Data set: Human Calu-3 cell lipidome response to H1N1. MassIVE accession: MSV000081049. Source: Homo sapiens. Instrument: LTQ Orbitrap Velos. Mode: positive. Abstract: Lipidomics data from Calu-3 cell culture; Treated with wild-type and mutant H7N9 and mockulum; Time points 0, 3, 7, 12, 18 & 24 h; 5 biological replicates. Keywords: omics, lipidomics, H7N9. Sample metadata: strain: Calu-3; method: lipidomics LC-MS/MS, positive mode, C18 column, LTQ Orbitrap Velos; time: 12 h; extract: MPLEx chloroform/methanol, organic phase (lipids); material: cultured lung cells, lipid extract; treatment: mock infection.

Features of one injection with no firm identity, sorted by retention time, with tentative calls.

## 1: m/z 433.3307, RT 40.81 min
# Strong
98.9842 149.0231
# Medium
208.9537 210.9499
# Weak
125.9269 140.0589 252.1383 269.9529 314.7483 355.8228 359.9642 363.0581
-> Ion formula probably C27H45O4+. Much of the strong signal is not assigned to this ion.

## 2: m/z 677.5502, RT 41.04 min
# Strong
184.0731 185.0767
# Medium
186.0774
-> Ion formula probably C37H76N2O6P+. What was isolated is the M+2 isotope of that ion.

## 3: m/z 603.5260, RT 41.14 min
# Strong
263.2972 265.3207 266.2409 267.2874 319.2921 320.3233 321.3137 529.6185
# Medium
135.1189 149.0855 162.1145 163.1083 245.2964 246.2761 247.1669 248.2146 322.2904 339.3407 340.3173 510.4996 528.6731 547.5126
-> Ion formula probably C39H69O4+. What was isolated is the M+2 isotope of that ion.

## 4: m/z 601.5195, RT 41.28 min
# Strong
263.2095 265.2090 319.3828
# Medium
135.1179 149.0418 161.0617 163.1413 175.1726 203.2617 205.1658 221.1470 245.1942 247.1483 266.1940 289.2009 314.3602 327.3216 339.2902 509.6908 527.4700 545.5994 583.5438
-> Ion formula probably C39H69O4+.

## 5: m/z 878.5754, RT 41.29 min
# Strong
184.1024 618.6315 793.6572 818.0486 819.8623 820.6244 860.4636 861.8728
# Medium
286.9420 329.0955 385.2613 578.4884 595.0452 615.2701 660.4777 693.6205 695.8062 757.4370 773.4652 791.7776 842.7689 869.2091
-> Ion formula probably C45H85NO13P+. Much of the strong signal is not assigned to this ion.

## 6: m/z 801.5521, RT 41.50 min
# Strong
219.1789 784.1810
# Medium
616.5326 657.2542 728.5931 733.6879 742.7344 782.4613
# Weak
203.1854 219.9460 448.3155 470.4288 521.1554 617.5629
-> Ion formula probably C48H73N4O6+. This ion alone may not settle the call. Much of the strong signal is not assigned to this ion.

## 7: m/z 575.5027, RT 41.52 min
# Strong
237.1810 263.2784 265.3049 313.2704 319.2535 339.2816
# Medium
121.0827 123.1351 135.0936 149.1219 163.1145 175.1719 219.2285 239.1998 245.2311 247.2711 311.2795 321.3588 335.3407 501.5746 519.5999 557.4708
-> Ion formula probably C37H67O4+.

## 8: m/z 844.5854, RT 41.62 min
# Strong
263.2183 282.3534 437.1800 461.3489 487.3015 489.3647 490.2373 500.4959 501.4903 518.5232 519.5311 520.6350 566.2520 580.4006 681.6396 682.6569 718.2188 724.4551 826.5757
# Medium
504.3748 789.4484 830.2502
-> Ion formula probably C49H83NO8P+. This scan alone may not settle the call.

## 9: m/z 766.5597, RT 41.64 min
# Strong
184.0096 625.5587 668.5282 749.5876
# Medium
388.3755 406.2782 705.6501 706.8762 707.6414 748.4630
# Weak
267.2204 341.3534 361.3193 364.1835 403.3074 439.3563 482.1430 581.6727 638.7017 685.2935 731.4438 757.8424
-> Ion formula probably C40H81NO10P+.

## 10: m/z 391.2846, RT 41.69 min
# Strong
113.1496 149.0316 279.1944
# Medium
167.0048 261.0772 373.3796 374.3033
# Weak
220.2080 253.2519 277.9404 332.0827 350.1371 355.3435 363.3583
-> Ion formula probably C24H39O4+. Much of the strong signal is not assigned to this ion.

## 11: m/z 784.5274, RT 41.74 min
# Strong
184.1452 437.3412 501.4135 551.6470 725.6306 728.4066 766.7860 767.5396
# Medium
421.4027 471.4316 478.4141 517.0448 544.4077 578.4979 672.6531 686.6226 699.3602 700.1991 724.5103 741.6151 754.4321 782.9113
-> Ion formula probably C48H70N3O6+. This ion alone may not settle the call.

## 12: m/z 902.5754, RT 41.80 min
# Strong
539.3837 [C31H56O5P+] 545.3144 565.2263 [C24H40NO12P+•] 586.4252 [C32H61NO6P+] 619.5045 [C35H72O6P+] 642.6232 683.4060 697.5746 813.7698 843.5630 [C45H82NO11P+•] 844.4988 [C43H75NO13P+ (C4H10 lost)] 856.4059 858.3274 868.5660 884.8051
-> Ion formula probably C47H85NO13P+. This ion alone may not settle the call.

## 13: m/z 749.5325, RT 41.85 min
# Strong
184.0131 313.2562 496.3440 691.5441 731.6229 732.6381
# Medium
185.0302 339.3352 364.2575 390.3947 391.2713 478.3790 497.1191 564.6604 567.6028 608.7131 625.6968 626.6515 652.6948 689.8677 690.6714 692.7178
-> Ion formula probably C40H78O10P+. This scan alone may not settle the call. Much of the strong signal is not assigned to this ion.

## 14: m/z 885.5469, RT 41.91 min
# Strong
184.0730 [C9H12O4+•] 283.0186 [C6H13NaO9P+] 284.0223
# Medium
95.0857 [C7H11+] 203.0522 [C6H12NaO6+] 285.0230 603.5211
# Weak
93.0704 103.8482 109.1011 [C8H13+] 121.1016 265.0085 [C6H11NaO8P+] 284.8846 625.5255 660.5889 672.7125
-> Tentatively the lipid PI 36:2 (C45H83O13P, [M+Na]+).

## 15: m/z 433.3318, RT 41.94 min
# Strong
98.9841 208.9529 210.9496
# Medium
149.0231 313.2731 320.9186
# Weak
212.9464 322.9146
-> Ion formula probably C27H45O4+. Much of the strong signal is not assigned to this ion.
